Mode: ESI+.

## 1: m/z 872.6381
79.0548(5) = C6H7+
81.0700(40) = C6H9+
83.0864(12) = C6H11+
85.1022(13) = C6H13+
93.0710(9)
95.0856(41) = C7H11+
97.1021(11) = C7H13+
109.1010(17) = C8H13+
123.1184(11)
133.1025(5)
184.0734(31) = C5H15NO4P+
263.2378(6) = C18H31O+
283.0207(4) = C8H12O9P+
447.3525(4)
597.5003(15) = C36H70O4P+
687.6280(100) = C45H83O4+
688.6325(51)
689.6492(5)
Call: Likely formula C48H90NO10P ([M+H]+, ion C48H91NO10P+). Likely class: Glycerophospholipids. A better scan would help confirm this. Eluted at 5.1 min.

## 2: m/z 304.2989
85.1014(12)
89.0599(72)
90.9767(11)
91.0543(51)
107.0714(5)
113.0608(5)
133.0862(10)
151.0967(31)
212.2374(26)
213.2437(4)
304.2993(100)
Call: Tentative composition C21H38N+. Eluted at 5.3 min.

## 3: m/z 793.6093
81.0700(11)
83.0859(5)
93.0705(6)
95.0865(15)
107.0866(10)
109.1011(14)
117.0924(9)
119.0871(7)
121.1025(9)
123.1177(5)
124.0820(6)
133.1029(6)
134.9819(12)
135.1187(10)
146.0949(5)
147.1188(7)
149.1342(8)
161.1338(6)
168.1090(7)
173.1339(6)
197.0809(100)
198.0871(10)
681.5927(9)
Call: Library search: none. No formula scored well. By mass alone: 123.1177 C9H15+, 109.1011 C8H13+, 95.0865 C7H11+, 93.0705 C7H9+, 81.0700 C6H9+. Eluted at 5.9 min.

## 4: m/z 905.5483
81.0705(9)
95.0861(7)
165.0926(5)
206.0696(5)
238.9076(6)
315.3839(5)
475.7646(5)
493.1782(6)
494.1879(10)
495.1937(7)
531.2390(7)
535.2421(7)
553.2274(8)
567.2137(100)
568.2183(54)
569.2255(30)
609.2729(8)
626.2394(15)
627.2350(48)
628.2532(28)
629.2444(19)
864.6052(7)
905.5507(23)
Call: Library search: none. No formula scored well. By mass alone: 95.0861 C7H11+, 81.0705 C6H9+. Eluted at 6.1 min.

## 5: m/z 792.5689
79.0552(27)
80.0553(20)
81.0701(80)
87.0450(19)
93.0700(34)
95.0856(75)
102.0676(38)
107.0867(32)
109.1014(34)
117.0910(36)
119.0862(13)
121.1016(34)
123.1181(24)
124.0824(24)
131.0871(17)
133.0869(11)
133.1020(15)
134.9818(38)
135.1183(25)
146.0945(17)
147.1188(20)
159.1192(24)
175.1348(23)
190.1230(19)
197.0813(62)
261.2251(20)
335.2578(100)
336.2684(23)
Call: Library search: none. No formula scored well. By mass alone: 133.1020 C10H13+, 133.0869 C6H13O3+, 121.1016 C9H13+, 119.0862 C9H11+, 109.1014 C8H13+, 95.0856 C7H11+, 93.0700 C7H9+, 87.0450 C4H7O2+, 81.0701 C6H9+, 79.0552 C6H7+. Eluted at 6.2 min.

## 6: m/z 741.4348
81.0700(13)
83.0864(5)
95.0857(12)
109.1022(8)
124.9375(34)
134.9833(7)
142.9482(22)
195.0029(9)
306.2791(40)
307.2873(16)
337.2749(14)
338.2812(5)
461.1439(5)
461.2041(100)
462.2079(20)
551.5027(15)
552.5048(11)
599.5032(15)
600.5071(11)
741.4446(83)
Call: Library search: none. No formula scored well. By mass alone: 95.0857 C7H11+, 83.0864 C6H11+, 81.0700 C6H9+. Eluted at 6.3 min.

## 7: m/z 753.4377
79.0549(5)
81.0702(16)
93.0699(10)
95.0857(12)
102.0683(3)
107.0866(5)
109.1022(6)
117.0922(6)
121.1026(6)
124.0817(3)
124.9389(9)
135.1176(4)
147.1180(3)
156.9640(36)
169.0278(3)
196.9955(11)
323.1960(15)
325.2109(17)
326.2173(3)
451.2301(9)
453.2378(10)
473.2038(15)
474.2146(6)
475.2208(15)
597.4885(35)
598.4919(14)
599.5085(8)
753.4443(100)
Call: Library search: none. No formula scored well. By mass alone: 135.1176 C10H15+, 95.0857 C7H11+, 93.0699 C7H9+, 81.0702 C6H9+, 79.0549 C6H7+. Eluted at 6.6 min.

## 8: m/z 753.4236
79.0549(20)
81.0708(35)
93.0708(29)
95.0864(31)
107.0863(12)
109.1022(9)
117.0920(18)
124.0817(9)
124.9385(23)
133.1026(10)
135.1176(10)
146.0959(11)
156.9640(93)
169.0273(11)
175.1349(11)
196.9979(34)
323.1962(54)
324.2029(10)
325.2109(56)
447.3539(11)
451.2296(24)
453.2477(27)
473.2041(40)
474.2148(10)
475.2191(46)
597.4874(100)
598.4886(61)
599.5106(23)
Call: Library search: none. No formula scored well. By mass alone: 146.0959 C10H12N+, 135.1176 C10H15+, 117.0920 C6H13O2+, 109.1022 C8H13+, 107.0863 C8H11+, 95.0864 C7H11+, 93.0708 C7H9+, 81.0708 C6H9+, 79.0549 C6H7+. Eluted at 6.7 min.

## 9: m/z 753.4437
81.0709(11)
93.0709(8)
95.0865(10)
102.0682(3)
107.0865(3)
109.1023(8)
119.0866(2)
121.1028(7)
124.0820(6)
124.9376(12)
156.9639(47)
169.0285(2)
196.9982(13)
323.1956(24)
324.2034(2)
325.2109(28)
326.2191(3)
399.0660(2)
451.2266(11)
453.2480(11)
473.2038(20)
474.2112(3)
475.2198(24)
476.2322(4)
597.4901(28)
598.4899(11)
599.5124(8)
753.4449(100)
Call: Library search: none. No formula scored well. By mass alone: 107.0865 C8H11+, 95.0865 C7H11+, 93.0709 C7H9+, 81.0709 C6H9+. Eluted at 6.9 min.

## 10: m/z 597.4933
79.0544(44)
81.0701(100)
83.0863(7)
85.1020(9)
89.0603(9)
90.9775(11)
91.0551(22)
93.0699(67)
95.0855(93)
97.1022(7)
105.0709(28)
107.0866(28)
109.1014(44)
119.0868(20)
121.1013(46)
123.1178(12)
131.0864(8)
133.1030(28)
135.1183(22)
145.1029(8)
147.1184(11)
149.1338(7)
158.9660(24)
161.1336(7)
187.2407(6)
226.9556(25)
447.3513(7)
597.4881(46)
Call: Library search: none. No formula scored well. By mass alone: 131.0864 C10H11+, 123.1178 C9H15+, 121.1013 C9H13+, 109.1014 C8H13+, 97.1022 C7H13+, 95.0855 C7H11+, 93.0699 C7H9+, 91.0551 C7H7+, 89.0603 C4H9O2+, 85.1020 C6H13+, 83.0863 C6H11+, 81.0701 C6H9+, 79.0544 C6H7+. Often a marker: 91.0551 (benzyl or tropylium); isomers are possible. Eluted at 7.0 min.

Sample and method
Species: Zea mays with Bacillus subtilis
Instrument: Q-Exactive
Preparation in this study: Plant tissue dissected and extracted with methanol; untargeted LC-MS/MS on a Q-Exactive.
Extract: methanol
Material: corn plant tissue
Treatment: Bacillus subtilis inoculation
Data set: Corn-Bacillus Interaction V
Accession: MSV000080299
